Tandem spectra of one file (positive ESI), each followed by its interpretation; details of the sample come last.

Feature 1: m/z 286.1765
strong (>30%): 116.0708 [C5H10NO2+] 129.1025 [C6H13N2O+] 143.1182 [C7H15N2O+]
medium (5-30%): 70.0655 [C4H8N+] 72.0811 [C4H10N+] 86.0966 [C5H12N+] 117.0742 132.1022 [C6H14NO2+] 157.0973 [C7H13N2O2+] 171.1129 [C8H15N2O2+]
weak (<5%): 144.1022 [C7H14NO2+] 144.1215
Identity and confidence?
Tentatively Gly-Ile-Pro, CCC(C)C(NC(=O)CN)C(=O)N1CCCC1C(=O)O or a related isomer (C13H23N3O4, [M+H]+). Class: Carboxylic acids and derivatives. (p = 0.51). Elutes at 122 s.
Candidates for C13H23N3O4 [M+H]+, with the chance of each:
Gly-Ile-Pro, CCC(C)C(NC(=O)CN)C(=O)N1CCCC1C(=O)O (0.51)
Gly-Leu-Pro, CC(C)CC(NC(=O)CN)C(=O)N1CCCC1C(=O)O (0.07)
not listed (0.42)

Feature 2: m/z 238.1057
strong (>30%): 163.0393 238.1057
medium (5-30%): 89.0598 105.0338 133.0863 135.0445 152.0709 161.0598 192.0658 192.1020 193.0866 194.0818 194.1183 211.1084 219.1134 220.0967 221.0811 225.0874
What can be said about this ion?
Ion formula probably C10H17NNaO4+. Another ion of the same compound would help confirm this. Elutes at 120 s.

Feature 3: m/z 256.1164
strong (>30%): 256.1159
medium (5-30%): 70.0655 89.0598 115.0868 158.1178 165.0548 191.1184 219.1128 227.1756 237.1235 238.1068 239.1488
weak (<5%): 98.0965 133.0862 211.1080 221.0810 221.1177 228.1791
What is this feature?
Ion formula probably C10H19NNaO5+. This scan alone may not settle the call. Elutes at 115 s.

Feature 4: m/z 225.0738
strong (>30%): 58.0657 93.0700 [C7H9+] 121.0287 [C7H5O2+] 121.0650 [C8H9O+] 125.0964 165.0549 [C9H9O3+ (loss of H5NaO2)] 208.0608 208.0970 225.0738 [precursor]
medium (5-30%): 71.0495 [C4H7O+] 79.0544 [C6H7+] 109.0649 [C7H9O+] 147.0809 165.0912 166.0865 178.0867 180.0659 180.1021
What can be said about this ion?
Ion C9H14NaO5+, likely [M+Na]+ of C9H14O5; structure open. This scan alone may not settle the call. (p = 0.71). Elutes at 117 s.

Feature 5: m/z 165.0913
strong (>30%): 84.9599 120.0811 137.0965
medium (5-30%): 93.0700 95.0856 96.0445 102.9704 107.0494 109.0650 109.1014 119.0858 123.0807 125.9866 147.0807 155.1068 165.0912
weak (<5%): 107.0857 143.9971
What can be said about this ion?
Mass differences fit H2O to 147.0807, CO to 137.0965, C2H2O to 123.0807, CH2O2 to 119.0858. Low-mass fragments fit 137.0965 C9H13O+, 123.0807 C8H11O+, 120.0811 C8H10N+, 119.0858 C9H11+, 109.1014 C8H13+, 109.0650 C7H9O+, 107.0494 C7H7O+, 96.0445 C5H6NO+, 95.0856 C7H11+, 93.0700 C7H9+. Possible markers: 120.0811 (phenylalanine immonium). No formula scored well. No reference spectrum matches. Elutes at 112 s.

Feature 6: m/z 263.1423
strong (>30%): 56.0500 [C3H6N+] 104.0530 [C4H10NS+] 122.0715
medium (5-30%): 61.0111 [C2H5S+] 132.1022 [C6H14NO2+] 144.0480 [C6H10NOS+] 188.0711 215.1393 [C10H19N2O3+ (loss of CH4S)] 247.0714 263.1414 [precursor]
weak (<5%): 74.0603 86.0966 [C5H12N+] 105.0564 106.0487 132.0811 189.0744 217.1368 221.0559
What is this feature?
Ion C11H23N2O3S+, likely [M+H]+ of C11H22N2O3S; structure open. Class: Carboxylic acids and derivatives. (p = 0.98). Elutes at 119 s.
Candidates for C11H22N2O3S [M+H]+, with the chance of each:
Met-Leu, CSCCC(N)C(=O)NC(CC(C)C)C(=O)O (0.21)
methionylisoleucine, CCC(C)C(NC(=O)C(N)CCSC)C(=O)O (0.16)
not listed (0.63)

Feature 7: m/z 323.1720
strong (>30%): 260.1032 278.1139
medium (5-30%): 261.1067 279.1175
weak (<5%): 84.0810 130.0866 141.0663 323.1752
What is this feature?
Mass differences fit C2H7N to 278.1139. Candidate ion formulas, none certain: C15H23N4O4+ (score 0.59, explains 82%). If right, neutral C15H22N4O4, [M+H]+. Under C15H23N4O4+: fragments: 278.1139 C13H16N3O4+, 260.1032 C13H14N3O3+, 130.0866 C6H12NO2+, 84.0810 C5H10N+. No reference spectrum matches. Elutes at 113 s.

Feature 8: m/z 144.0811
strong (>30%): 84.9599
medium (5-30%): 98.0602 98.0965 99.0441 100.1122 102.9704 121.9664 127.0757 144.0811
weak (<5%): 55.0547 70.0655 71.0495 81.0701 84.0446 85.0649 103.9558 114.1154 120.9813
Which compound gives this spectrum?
Ion formula probably C10H10N+. This spectrum alone may not be enough to confirm it. Much of the strong signal is not assigned to this ion. Elutes at 122 s.

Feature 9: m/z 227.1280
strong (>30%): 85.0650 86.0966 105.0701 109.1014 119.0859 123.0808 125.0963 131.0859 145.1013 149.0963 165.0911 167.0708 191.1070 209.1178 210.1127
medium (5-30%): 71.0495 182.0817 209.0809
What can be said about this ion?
Mass differences fit H2O to 209.1178, 2 H2O to 191.1070. Low-mass fragments fit 167.0708 C9H11O3+, 149.0963 C10H13O+, 125.0963 C8H13O+, 123.0808 C8H11O+, 119.0859 C9H11+, 109.1014 C8H13+, 105.0701 C8H9+, 86.0966 C5H12N+, 85.0650 C5H9O+, 71.0495 C4H7O+. Possible markers: 86.0966 (leucine or isoleucine immonium). No formula scored well. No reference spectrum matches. Elutes at 115 s.

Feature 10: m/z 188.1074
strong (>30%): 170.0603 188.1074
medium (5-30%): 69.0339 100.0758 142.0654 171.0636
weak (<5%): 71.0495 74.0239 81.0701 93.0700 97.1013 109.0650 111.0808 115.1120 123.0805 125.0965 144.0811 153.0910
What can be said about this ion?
Ion formula probably C12H14NO+. This spectrum alone may not be enough to confirm it. Elutes at 119 s.

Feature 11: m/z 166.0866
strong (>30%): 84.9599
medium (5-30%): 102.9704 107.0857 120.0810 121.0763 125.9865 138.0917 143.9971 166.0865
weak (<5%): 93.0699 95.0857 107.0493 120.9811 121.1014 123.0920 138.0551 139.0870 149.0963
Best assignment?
Ion formula C9H12NO2+; adduct and structure open. Much of the strong signal is not assigned to this ion. Elutes at 120 s.

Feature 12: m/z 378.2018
strong (>30%): 84.0810 [C5H10N+] 130.0867 [C6H12NO2+] 360.1924 [C19H26N3O4+ (loss of H2O)]
medium (5-30%): 69.0337 [C4H5O+] 70.0655 [C4H8N+] 81.0337 [C5H5O+] 86.0966 [C5H12N+] 116.0709 [C5H10NO2+] 120.0811 [C8H10N+] 122.0715 [C6H8N3+] 161.0714 [C9H9N2O+] 198.1132 [C10H16NO3+] 251.1365 325.1183 342.1820 [C19H24N3O3+ (loss of 2 H2O)] 346.1397 361.1947 378.2022 [precursor]
Best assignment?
Ion C19H28N3O5+, likely [M+H]+ of C19H27N3O5; structure open. This scan alone may not settle the call. (p = 0.74). Elutes at 119 s.
Candidates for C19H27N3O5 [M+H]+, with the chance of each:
Tyr-Val-Pro, CC(C)C(NC(=O)C(N)Cc1ccc(O)cc1)C(=O)N1CCCC1C(=O)O (0.17)
Val-Tyr-Pro, CC(C)C(N)C(=O)NC(Cc1ccc(O)cc1)C(=O)N1CCCC1C(=O)O (0.15)
not listed (0.68)

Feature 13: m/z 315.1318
strong (>30%): 270.1103 [C14H17NNaO3+ (loss of CH3NO)] 315.1317 [precursor]
medium (5-30%): 72.0811 [C4H10N+] 83.0494 [C5H7O+] 87.0442 [C4H7O2+] 111.0443 [C6H7O2+] 116.0708 [C5H10NO2+] 149.0600 [C9H9O2+] 171.1494 206.0817 [C11H12NO3+] 271.1136
weak (<5%): 84.0811 86.0968 173.1289 175.0969 [C8H15O4+] 199.1448 254.1156 [C14H17NNaO2+ (loss of CH3NO2)] 298.1059 [C15H17NNaO4+ (loss of NH3)]
Identity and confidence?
Ion formula probably C15H20N2NaO4+. Another ion of the same compound would help confirm this. (p = 0.87). Elutes at 115 s.

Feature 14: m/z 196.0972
strong (>30%): 150.0916 [C9H12NO+ (loss of CH2O2)] 178.0867 [C10H12NO2+ (loss of H2O)] 179.1434 196.0974 [precursor]
medium (5-30%): 70.0655 [C4H8N+] 73.0287 [C3H5O2+] 89.0598 [C4H9O2+] 109.0287 [C6H5O2+ (loss of C4H9NO)] 119.0860 [C9H11+ (loss of CH3NO3)] 135.0807 [C9H11O+ (loss of CH3NO2)] 138.0553 [C7H8NO2+ (loss of C3H6O)] 151.0391 [C8H7O3+ (loss of C2H7N)] 152.0708 [C8H10NO2+ (loss of C2H4O)] 161.1326 166.0500 [C8H8NO3+ (loss of C2H6)] 180.0295 180.0659 [C9H10NO3+ (loss of CH4)] 180.1468
What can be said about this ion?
Ion C10H14NO3+, likely [M+H]+ of C10H13NO3; structure open. (p = 0.85). Elutes at 123 s.
Candidates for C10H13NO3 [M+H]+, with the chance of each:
Metyrosine, CC(N)(Cc1ccc(O)cc1)C(=O)O (0.17)
CC12C(=O)NC(=O)C1(C)C1CCC2O1 (0.05)
1-pent-4-ynoylpyrrolidine-2-carboxylic acid, C#CCCC(=O)N1CCCC1C(=O)O (0.04)
CC1=CC(C2CCCN2C=O)OC1=O (0.03)
not listed (0.71)

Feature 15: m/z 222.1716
strong (>30%): 163.1232 [C10H15N2+ (loss of CH5N3)] 222.1716 [precursor]
medium (5-30%): 58.0657 [C3H8N+] 91.0543 [C7H7+] 93.0700 [C7H9+] 119.0494 121.0286 121.0650 163.0392 164.1264 165.0549 178.1230 205.1451 [C11H17N4+ (loss of NH3)]
weak (<5%): 135.0444 155.9750 178.0868 200.9729 204.0658
Annotation?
Ion formula probably C11H20N5+. (p = 0.73). Elutes at 116 s.

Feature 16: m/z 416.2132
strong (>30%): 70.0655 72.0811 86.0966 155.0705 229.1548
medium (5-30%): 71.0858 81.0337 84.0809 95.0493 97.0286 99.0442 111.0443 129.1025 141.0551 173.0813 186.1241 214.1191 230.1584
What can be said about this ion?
Low-mass fragments fit 173.0813 C8H13O4+, 155.0705 C8H11O3+, 141.0551 C7H9O3+, 129.1025 C6H13N2O+, 111.0443 C6H7O2+, 99.0442 C5H7O2+, 97.0286 C5H5O2+, 95.0493 C6H7O+, 86.0966 C5H12N+, 84.0809 C5H10N+, 81.0337 C5H5O+, 72.0811 C4H10N+, 71.0858 C5H11+, 70.0655 C4H8N+. Possible markers: 86.0966 (leucine or isoleucine immonium), 84.0809 (lysine or pipecolate immonium), 70.0655 (proline immonium). No formula scored well. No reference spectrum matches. Elutes at 118 s.

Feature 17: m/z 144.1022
strong (>30%): 84.9599 127.0756 [C7H11O2+ (loss of NH3)] 144.1022 [precursor]
medium (5-30%): 55.0548 [C4H7+ (loss of C3H7NO2)] 83.0857 [C6H11+ (loss of CH3NO2)] 98.0602 [C5H8NO+ (loss of C2H6O)] 98.0965 [C6H12N+ (loss of CH2O2)] 99.0806 [C6H11O+ (loss of CH3NO)] 100.1122 [C6H14N+ (loss of CO2)] 102.9704 121.9664 126.0915 [C7H12NO+ (loss of H2O)]
weak (<5%): 71.0495 81.0701 [C6H9+ (loss of CH5NO2)] 84.0446 [C4H6NO+ (loss of C3H8O)] 99.0442 [C5H7O2+ (loss of C2H7N)] 120.9811 126.0377
What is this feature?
Ion formula probably C7H14NO2+. (p = 0.83). Elutes at 117 s.

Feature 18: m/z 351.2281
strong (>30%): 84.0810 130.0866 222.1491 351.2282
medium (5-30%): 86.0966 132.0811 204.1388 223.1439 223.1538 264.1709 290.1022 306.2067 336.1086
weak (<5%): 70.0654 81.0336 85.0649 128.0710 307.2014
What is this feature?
Candidate ion formulas, none certain: C19H31N2O4+ (score 0.60, explains 80%). If right, neutral C19H30N2O4, [M+H]+. Under C19H31N2O4+: main product ions: 306.2067 C18H28NO3+, 223.1439 C12H19N2O2+, 222.1491 C13H20NO2+, 204.1388 C13H18NO+, 132.0811 C9H10N+, 130.0866 C6H12NO2+, 86.0966 C5H12N+, 85.0649 C5H9O+, 84.0810 C5H10N+, 81.0336 C5H5O+, 70.0654 C4H8N+. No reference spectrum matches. Elutes at 121 s.

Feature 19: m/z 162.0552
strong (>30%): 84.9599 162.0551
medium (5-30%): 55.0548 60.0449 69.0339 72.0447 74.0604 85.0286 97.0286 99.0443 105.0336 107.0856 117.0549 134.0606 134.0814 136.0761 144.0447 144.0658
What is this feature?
Ion C9H8NO2+, likely [M+H]+ of C9H7NO2; structure open. Elutes at 123 s.

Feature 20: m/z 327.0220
strong (>30%): 233.0130 [C9H5N4O2S+ (loss of C2H6O2S)] 261.0080 309.0113 [C11H9N4O3S2+ (loss of H2O)]
medium (5-30%): 70.0655 162.0121 [C7H4N3S+] 190.0074 234.0167 262.0120 310.0145
weak (<5%): 84.0810 86.0966 89.0598 110.0715 116.0709 133.0862 183.1496 283.1772 311.0063
What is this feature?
[M+H]+ of C11H10N4O4S2; best candidate, uncertain: Hirudonucleodisulfide b, CSc1c(C(O)CO)sc2nc3[nH]c(=O)[nH]c(=O)c3nc12. Class: Pteridines and derivatives. (p = 0.68). Elutes at 118 s.
Candidates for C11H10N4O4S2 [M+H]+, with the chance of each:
Hirudonucleodisulfide b, CSc1c(C(O)CO)sc2nc3[nH]c(=O)[nH]c(=O)c3nc12 (0.68)
not listed (0.32)

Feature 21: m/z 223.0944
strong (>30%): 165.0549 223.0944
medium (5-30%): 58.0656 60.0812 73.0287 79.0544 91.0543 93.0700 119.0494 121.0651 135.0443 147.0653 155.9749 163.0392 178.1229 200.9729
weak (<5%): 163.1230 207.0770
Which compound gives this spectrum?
Ion C10H16NaO4+, likely [M+Na]+ of C10H16O4; structure open. Elutes at 113 s.

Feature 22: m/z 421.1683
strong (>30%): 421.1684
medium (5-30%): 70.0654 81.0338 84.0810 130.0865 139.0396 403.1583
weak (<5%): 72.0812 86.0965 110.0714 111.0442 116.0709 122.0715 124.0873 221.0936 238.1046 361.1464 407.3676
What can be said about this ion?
Mass differences fit H2O to 403.1583, C2H4O2 to 361.1464. Candidate ion formulas, none certain: C14H25N6O9+ (score 0.75, explains 92%). If right, neutral C14H24N6O9, [M+H]+. Under C14H25N6O9+: main product ions: 403.1583 C14H23N6O8+, 361.1464 C12H21N6O7+, 238.1046 C7H16N3O6+, 139.0396 C7H7O3+, 130.0865 C6H12NO2+, 124.0873 C6H10N3+, 122.0715 C6H8N3+, 116.0709 C5H10NO2+, 111.0442 C6H7O2+, 110.0714 C5H8N3+, 86.0965 C5H12N+, 84.0810 C5H10N+, 81.0338 C5H5O+, 72.0812 C4H10N+, 70.0654 C4H8N+. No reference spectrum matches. Elutes at 117 s.

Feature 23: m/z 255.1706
strong (>30%): 70.0655 [C4H8N+] 158.1177 [C8H16NO2+ (loss of C5H7NO)] 191.1184 [C11H15N2O+ (loss of C2H8O2)] 227.1756 [C12H23N2O2+ (loss of CO)] 237.1237 241.0827 255.1703 [precursor]
medium (5-30%): 84.0810 [C5H10N+] 87.0442 [C4H7O2+] 89.0598 98.0965 [C6H12N+] 133.0321 133.0862 178.0866 [C10H12NO2+ (loss of C3H11NO)] 210.1129 [C11H16NO3+ (loss of C2H7N)] 219.1127 238.1075 239.1492
Identity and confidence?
Ion C13H23N2O3+, likely [M+H]+ of C13H22N2O3; structure open. This scan alone may not settle the call. (p = 0.73). Elutes at 117 s.

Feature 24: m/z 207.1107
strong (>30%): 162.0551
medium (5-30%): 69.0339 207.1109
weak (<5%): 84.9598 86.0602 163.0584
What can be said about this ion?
Ion formula C9H16N2NaO2+; adduct and structure open. Another ion of the same compound would help confirm this. Much of the strong signal is not assigned to this ion. Elutes at 120 s.

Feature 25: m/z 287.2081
strong (>30%): 143.1182 [C7H15N2O+]
medium (5-30%): 70.0655 [C4H8N+] 72.0811 [C4H10N+] 75.0556 [C2H7N2O+] 86.0966 [C5H12N+] 115.0868 [C5H11N2O+] 116.0708 [C5H10NO2+] 118.0864 [C5H12NO2+] 171.1130 [C8H15N2O2+] 200.1283 [C10H18NO3+ (loss of C3H9N3)] 287.2082 [precursor]
weak (<5%): 69.0703 84.0809 128.1072 144.1216 172.1084 192.1023 199.1445
Annotation?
Ion formula probably C13H27N4O3+. Class: Carboxylic acids and derivatives. (p = 0.65). Elutes at 119 s.

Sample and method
Source: Homo sapiens
MS platform: Q Exactive
Study design: Untargeted LC-MS metabolomics of human stool samples from an Alzheimer's disease research center cohort.
Material: stool
Project: U19 Stanford ADRC Samples
